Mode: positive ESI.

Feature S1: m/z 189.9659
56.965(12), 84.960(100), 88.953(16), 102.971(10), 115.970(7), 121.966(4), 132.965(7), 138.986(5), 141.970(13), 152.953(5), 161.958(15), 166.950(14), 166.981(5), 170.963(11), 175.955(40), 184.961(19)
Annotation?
Likely inorganic or metal-containing ion. (p = 0.80). Elutes at 199 s.

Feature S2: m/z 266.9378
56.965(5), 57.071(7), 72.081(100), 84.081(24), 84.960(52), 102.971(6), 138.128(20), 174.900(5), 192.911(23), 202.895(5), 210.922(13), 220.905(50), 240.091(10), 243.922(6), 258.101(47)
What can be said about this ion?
Likely inorganic or metal-containing ion. (p = 0.80). Elutes at 198 s.

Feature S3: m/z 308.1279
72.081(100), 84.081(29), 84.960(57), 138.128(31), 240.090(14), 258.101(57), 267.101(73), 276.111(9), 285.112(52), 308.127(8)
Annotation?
Small ions: 138.128 C9H16N+, 84.081 C5H10N+, 72.081 C4H10N+. Commonly read as 84.081 (lysine or pipecolate immonium), though other structures fit. Elutes at 200 s.

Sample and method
Instrument: Q Exactive Plus
Run details: extract: methanol/dichloromethane/ethyl acetate/acetonitrile 1:1:1:1; method: C18 reverse phase, positive mode, Q Exactive Plus; state: OK; setting: city: McLoud; material: backyard soil
Project: Universtiy of Oklahoma USA soils 2019
